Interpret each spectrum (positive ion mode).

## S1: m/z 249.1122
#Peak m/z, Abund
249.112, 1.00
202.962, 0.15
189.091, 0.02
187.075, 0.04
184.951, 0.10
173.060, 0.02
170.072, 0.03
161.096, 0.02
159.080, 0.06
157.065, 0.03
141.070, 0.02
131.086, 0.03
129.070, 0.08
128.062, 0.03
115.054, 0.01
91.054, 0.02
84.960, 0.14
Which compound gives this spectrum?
Best ion formula, uncertain: C14H17O4+. This spectrum alone may not be enough to confirm it. Confidence 0.84. It comes off at 12.7 min.
Assigned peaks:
  91.054 C7H7+
  115.054 C9H7+
  128.062 C10H8+•
  129.070 C10H9+
  131.086 C10H11+
  141.070 C11H9+
  157.065 C11H9O+ (loss of C3H8O3)
  159.080 C11H11O+ (loss of C3H6O3)
  161.096 C11H13O+ (loss of C3H4O3)
  170.072 C12H10O+•
  173.060 C11H9O2+ (loss of C3H8O2)
  187.075 C12H11O2+ (loss of C2H6O2)
  189.091 C12H13O2+ (loss of C2H4O2)
  249.112 precursor

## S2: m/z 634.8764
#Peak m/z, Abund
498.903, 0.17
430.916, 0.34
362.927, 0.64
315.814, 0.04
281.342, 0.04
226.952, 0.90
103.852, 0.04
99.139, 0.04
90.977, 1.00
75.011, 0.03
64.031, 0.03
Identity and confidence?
Reads as inorganic or metal-containing ion. Confidence 0.80. It comes off at 22.4 min.

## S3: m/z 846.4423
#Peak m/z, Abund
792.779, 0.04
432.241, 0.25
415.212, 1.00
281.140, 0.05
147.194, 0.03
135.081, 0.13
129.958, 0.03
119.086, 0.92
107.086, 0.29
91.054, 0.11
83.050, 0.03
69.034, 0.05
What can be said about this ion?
Best ion formula, uncertain: C48H64NO12+. This ion alone may not settle the call. Confidence 0.66. It comes off at 17.5 min.
Assigned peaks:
  69.034 C4H5O+
  91.054 C7H7+
  107.086 C8H11+
  119.086 C9H11+
  135.081 C9H11O+
  281.140 C15H21O5+
  415.212 C24H31O6+

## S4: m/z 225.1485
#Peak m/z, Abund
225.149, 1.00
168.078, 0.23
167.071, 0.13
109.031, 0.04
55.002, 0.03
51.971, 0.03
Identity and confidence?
C13H21O3+; most likely C13H20O3 as [M+H]+. No structure assigned. Confidence 0.76. It comes off at 17.7 min.
Possible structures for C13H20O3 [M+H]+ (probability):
  COc1oc(CCC(C)C)c(C)c(=O)c1C (in silico), p=0.06
  1,2,3-trimethoxy-4-methyl-5-propan-2-ylbenzene, COc1cc(C(C)C)c(C)c(OC)c1OC, p=0.04
  something else, p=0.90
Assigned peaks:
  167.071 C9H11O3+ (loss of C4H10)
  168.078 C9H12O3+•
  225.149 precursor

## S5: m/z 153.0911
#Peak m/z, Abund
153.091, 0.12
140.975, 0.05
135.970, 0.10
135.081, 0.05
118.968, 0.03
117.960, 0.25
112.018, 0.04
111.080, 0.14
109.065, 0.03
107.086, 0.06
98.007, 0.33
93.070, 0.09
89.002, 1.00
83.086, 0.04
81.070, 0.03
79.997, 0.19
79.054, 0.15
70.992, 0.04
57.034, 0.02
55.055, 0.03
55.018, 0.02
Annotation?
Ion formula C9H13O2+; adduct and structure open. Some main peaks are unassigned, so the spectrum may be mixed. It comes off at 18.8 min.

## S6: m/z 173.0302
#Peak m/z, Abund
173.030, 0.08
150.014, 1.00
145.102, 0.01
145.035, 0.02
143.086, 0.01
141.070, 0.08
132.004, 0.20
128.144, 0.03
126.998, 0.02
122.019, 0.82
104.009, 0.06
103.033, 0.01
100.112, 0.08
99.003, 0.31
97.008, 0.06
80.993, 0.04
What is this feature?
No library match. Formula: undetermined. It comes off at 16.0 min.

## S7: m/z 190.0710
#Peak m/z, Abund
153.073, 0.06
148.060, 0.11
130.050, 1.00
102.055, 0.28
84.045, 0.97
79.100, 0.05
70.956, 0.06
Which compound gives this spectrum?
Likely N-acetyl-dl-glutamic acid, CC(=O)NC(CCC(=O)O)C(=O)O (C7H11NO5, [M+H]+). Confidence 0.90. It comes off at 2.9 min.
Possible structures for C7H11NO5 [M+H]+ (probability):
  N-acetyl-dl-glutamic acid, CC(=O)NC(CCC(=O)O)C(=O)O, p=0.90
  something else, p=0.10
Assigned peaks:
  84.045 C4H6NO+
  102.055 C4H8NO2+ (loss of C3H4O3)
  130.050 C5H8NO3+ (*CC(NC(C)=O)C(=O)O)
  148.060 C5H10NO4+ (loss of C2H2O)

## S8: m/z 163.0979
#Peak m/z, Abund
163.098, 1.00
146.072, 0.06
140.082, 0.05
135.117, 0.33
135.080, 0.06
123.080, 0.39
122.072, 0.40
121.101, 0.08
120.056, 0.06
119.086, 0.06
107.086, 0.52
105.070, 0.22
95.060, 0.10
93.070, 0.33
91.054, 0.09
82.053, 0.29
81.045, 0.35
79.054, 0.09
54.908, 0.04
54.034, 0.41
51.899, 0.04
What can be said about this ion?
Ion formula C8H11N4+; adduct and structure open. Confidence 1.00. It comes off at 19.1 min.
Assigned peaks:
  54.034 C3H4N+
  79.054 C6H7+ (loss of C2H4N4)
  81.045 C4H5N2+ (loss of C4H6N2)
  95.060 C5H7N2+ (loss of C3H4N2)
  120.056 C6H6N3+ (loss of C2H5N)
  122.072 C6H8N3+ (loss of C2H3N)
  123.080 C6H9N3+•
  146.072 C8H8N3+ (loss of NH3)
  163.098 precursor

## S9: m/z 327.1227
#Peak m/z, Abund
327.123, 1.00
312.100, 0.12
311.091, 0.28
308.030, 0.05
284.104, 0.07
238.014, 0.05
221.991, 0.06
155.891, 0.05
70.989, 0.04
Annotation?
Best ion formula, uncertain: C19H19O5+. It comes off at 18.9 min.

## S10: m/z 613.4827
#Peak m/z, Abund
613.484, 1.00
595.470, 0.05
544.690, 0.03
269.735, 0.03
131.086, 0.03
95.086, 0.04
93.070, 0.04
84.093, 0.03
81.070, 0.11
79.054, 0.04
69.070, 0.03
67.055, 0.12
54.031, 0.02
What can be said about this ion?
C39H65O5+; most likely C39H64O5 as [M+H]+. No structure assigned. A better scan would help confirm this. Confidence 0.86. It comes off at 20.1 min.
Assigned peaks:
  67.055 C5H7+
  69.070 C5H9+
  79.054 C6H7+
  81.070 C6H9+
  93.070 C7H9+
  95.086 C7H11+
  131.086 C10H11+
  613.484 precursor

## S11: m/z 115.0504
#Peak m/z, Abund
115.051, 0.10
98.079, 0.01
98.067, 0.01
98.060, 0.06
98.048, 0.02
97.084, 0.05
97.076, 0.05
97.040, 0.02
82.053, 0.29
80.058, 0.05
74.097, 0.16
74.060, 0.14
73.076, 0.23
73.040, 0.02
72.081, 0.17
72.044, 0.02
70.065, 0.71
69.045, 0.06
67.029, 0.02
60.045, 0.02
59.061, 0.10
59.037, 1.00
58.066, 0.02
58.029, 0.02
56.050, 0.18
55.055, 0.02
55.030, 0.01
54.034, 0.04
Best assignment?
Best ion formula, uncertain: C4H7N2O2+. It comes off at 21.8 min.

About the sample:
Organism: Camellia sinensis
Acquired on: Thermo Q-Exactive Focus
Factory: Sichuan Ya 'an Tea Factory Co. Ltd
Time: 1 years storage
Material: dark tea leaves
Treatment: Jin-jian tea
Title: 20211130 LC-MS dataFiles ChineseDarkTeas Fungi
Keywords: Chinese dark teas, fungi
